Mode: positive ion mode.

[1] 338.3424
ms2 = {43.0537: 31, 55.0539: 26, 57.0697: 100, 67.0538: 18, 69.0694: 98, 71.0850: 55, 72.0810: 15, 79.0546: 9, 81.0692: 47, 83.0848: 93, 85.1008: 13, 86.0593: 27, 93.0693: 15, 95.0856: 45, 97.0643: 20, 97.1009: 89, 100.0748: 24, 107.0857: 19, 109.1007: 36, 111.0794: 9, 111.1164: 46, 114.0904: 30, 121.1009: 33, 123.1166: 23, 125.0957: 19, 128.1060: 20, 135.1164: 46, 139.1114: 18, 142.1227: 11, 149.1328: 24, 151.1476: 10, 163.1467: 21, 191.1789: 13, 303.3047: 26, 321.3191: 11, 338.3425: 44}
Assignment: Ion C22H44NO+, likely [M+H]+ of C22H43NO; structure open. Class: Fatty Acyls. Estimated probability 0.93. Retention 6.0 min.
Peak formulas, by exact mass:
43.0537 C3H7+
55.0539 C4H7+
57.0697 C4H9+
67.0538 C5H7+
69.0694 C5H9+
71.0850 C5H11+
72.0810 C4H10N+
79.0546 C6H7+
81.0692 C6H9+
83.0848 C6H11+
85.1008 C6H13+
86.0593 C4H8NO+
93.0693 C7H9+
95.0856 C7H11+
97.0643 C6H9O+
97.1009 C7H13+
100.0748 C5H10NO+
107.0857 C8H11+
109.1007 C8H13+
111.0794 C7H11O+
111.1164 C8H15+
114.0904 C6H12NO+
121.1009 C9H13+
123.1166 C9H15+
125.0957 C8H13O+
128.1060 C7H14NO+
135.1164 C10H15+
139.1114 C9H15O+
142.1227 C8H16NO+
149.1328 C11H17+
151.1476 C11H19+
163.1467 C12H19+
303.3047 C22H39+
338.3425 precursor

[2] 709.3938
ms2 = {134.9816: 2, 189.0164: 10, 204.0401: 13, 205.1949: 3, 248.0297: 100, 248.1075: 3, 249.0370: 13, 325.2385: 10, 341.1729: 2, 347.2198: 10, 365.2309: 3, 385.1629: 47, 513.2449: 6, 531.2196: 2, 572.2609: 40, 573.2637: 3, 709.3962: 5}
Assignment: Best ion formula, uncertain: C39H58NaO10+. Estimated probability 0.51. Retention 6.1 min.
Peak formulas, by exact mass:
325.2385 C19H33O4+
709.3962 precursor

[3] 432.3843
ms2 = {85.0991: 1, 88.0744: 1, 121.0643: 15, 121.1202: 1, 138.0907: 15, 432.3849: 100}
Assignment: Tentatively N-[2-(4-hydroxyphenyl)ethyl]icosanamide, CCCCCCCCCCCCCCCCCCCC(=O)NCCc1ccc(O)cc1 or a related isomer (C28H49NO2, [M+H]+). Class: Phenols. Estimated probability 0.51. Retention 6.1 min.
Peak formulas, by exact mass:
88.0744 C4H10NO+
121.0643 C8H9O+
138.0907 C8H12NO+
432.3849 precursor
Possible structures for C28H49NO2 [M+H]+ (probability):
N-[2-(4-hydroxyphenyl)ethyl]icosanamide, CCCCCCCCCCCCCCCCCCCC(=O)NCCc1ccc(O)cc1 (0.23)
N-[2-(2-hydroxyphenyl)ethyl]icosanamide, CCCCCCCCCCCCCCCCCCCC(=O)NCCc1ccccc1O (0.18)
something else (0.59)

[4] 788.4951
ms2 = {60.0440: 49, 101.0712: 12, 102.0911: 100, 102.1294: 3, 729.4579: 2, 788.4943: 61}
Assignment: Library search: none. No formula scored well. Low-mass fragments fit 101.0712 C4H9N2O+, 60.0440 C2H6NO+. Retention 6.1 min.

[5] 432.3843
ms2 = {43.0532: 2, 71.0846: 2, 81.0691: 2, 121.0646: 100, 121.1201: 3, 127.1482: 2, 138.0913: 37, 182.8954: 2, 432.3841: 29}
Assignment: Likely N-[2-(4-hydroxyphenyl)ethyl]icosanamide, CCCCCCCCCCCCCCCCCCCC(=O)NCCc1ccc(O)cc1 or a close isomer (C28H49NO2, [M+H]+). Estimated probability 0.87. Retention 6.1 min.
Peak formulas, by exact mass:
121.0646 C8H9O+
138.0913 C8H12NO+
432.3841 precursor
Possible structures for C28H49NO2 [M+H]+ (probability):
N-[2-(4-hydroxyphenyl)ethyl]icosanamide, CCCCCCCCCCCCCCCCCCCC(=O)NCCc1ccc(O)cc1 (0.50)
something else (0.50)

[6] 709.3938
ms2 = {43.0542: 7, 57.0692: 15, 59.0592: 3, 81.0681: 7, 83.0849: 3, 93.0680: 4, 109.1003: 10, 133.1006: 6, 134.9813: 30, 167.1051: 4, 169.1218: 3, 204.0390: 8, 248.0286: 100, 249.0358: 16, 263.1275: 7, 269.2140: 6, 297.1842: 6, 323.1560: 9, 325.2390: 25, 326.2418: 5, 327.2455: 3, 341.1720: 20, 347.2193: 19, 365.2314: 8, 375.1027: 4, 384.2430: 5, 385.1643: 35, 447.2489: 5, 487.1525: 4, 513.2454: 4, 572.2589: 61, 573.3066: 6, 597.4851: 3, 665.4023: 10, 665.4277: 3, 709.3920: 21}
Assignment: Best ion formula, uncertain: C39H58NaO10+. Estimated probability 0.51. Retention 6.1 min.
Peak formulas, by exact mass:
43.0542 C3H7+
57.0692 C4H9+
109.1003 C8H13+
133.1006 C10H13+
167.1051 C10H15O2+
248.0286 C10H9NaO6+•
249.0358 C10H10NaO6+
263.1275 C15H19O4+
297.1842 C20H25O2+
365.2314 C21H33O5+
385.1643 C22H25O6+
573.3066 C32H45O9+
665.4023 C38H58NaO8+
709.3920 precursor

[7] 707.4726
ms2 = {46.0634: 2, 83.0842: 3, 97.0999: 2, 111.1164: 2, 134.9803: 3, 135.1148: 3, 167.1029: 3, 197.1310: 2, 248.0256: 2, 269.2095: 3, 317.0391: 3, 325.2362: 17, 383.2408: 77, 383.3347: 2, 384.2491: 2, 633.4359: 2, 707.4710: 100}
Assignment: Best ion formula, uncertain: C38H68NaO10+. This ion alone may not settle the call. Estimated probability 0.53. Retention 6.1 min.

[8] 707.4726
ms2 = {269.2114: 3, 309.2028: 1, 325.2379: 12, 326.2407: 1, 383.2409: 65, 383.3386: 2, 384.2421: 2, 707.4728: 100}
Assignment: Best ion formula, uncertain: C38H68NaO10+. This ion alone may not settle the call. Estimated probability 0.67. Retention 6.2 min.
Peak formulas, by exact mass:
325.2379 C19H33O4+
707.4728 precursor

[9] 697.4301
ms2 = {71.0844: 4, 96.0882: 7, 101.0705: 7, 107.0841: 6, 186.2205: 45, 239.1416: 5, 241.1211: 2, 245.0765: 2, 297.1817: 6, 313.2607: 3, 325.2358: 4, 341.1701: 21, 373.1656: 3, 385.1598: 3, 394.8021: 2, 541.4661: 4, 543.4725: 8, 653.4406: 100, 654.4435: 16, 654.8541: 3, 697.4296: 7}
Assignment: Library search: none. No formula scored well. Mass differences fit CO2 to 653.4406. Low-mass fragments fit 101.0705 C4H9N2O+. Retention 6.2 min.

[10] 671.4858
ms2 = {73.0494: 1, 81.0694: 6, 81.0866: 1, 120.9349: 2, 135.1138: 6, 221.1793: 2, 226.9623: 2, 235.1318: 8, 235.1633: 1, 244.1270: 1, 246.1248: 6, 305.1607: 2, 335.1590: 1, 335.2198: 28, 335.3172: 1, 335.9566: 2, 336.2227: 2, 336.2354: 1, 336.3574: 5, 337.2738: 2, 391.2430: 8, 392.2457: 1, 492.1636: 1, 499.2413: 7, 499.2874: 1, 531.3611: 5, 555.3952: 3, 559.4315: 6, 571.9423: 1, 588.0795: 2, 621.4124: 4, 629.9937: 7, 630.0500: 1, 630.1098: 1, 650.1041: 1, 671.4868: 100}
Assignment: Best ion formula, uncertain: C39H68NaO7+. A better scan would help confirm this. Estimated probability 0.71. Retention 6.3 min.
Peak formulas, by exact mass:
81.0694 C6H9+
235.1318 C14H19O3+
246.1248 C15H18O3+•
305.1607 C14H25O7+
337.2738 C21H37O3+
391.2430 C21H36NaO5+
531.3611 C30H52NaO6+
671.4868 precursor
Possible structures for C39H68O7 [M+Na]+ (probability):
Uvaricin, CCCCCCCCCCC(OC(C)=O)C1CCC(C2CCC(C(O)CCCCCCCCCCCCC3=CC(C)OC3=O)O2)O1 (0.16)
CCCCCCCCCCCCC(OC(C)=O)C1CCC(C(CCCCCCCCCCCCC2=CC(C)OC2=O)OC(C)=O)O1 (0.03)
CCCCCCCCCCC(OC(C)=O)C1CCC(C2CCC(C(O)CCCCCCCCCCCCC3C=C(C)OC3=O)O2)O1 (0.03)
something else (0.78)

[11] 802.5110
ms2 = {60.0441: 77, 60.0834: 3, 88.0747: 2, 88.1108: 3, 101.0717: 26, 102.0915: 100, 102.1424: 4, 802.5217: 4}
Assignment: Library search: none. No formula scored well. Low-mass fragments fit 102.0915 C5H12NO+, 101.0717 C4H9N2O+, 60.0441 C2H6NO+. Retention 6.4 min.

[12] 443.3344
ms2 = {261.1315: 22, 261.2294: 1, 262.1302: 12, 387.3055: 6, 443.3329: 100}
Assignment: Best ion formula, uncertain: C23H48NaO6+. A better scan would help confirm this. Estimated probability 0.87. Retention 6.4 min.
Peak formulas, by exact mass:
261.1315 C10H22NaO6+
443.3329 precursor
Possible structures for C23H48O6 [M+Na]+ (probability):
2-[2-[2-[2-(2-tridecoxyethoxy)ethoxy]ethoxy]ethoxy]ethanol, CCCCCCCCCCCCCOCCOCCOCCOCCOCCO (0.12)
CC(C)CCCCCCCCCCOCCOCCOCCOCCOCCO (0.06)
CC(C)CC(C)CCCC(C)CCOCCOCCOCCOCCOCCO (0.04)
CC(C)CC(C)CC(C)CC(C)COCCOCCOCCOCCOCCO (0.03)
CCC(CCCCCCOCCOCCOCCOCCOCCO)CC(C)C (0.03)
something else (0.72)

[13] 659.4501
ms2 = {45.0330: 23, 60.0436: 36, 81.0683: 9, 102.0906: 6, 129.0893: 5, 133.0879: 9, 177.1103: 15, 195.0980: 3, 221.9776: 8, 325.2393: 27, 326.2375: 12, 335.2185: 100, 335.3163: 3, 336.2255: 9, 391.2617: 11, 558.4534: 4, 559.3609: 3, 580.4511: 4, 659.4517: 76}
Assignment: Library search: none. No formula scored well. Low-mass fragments fit 60.0436 C2H6NO+, 45.0330 C2H5O+. Retention 6.5 min.

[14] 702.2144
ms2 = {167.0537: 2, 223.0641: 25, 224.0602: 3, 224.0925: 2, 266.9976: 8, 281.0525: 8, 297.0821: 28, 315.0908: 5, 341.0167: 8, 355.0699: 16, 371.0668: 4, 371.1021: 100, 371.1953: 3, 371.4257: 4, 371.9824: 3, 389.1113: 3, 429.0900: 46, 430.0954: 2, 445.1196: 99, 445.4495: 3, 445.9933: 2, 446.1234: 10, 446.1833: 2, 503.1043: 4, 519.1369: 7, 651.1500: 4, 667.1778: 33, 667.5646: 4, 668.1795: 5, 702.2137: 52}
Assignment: Likely siloxane background ion. Estimated probability 0.95. Retention 6.5 min.

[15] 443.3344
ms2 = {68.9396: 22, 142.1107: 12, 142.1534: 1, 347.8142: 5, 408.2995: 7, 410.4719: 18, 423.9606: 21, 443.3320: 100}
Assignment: Best ion formula, uncertain: C23H48NaO6+. A better scan would help confirm this. Retention 6.5 min.

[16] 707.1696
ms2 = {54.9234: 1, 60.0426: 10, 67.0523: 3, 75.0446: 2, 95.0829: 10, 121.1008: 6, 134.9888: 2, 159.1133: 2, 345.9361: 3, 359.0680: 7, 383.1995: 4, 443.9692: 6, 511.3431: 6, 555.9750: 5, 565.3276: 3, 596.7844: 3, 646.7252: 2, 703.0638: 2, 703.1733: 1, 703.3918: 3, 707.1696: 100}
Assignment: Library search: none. No formula scored well. Low-mass fragments fit 121.1008 C9H13+, 75.0446 C3H7O2+. Retention 6.5 min.

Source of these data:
Species: Thapsia garganica
Preparation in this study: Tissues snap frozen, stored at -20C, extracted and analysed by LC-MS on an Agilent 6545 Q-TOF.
Title: Thapsia Chemical Defense
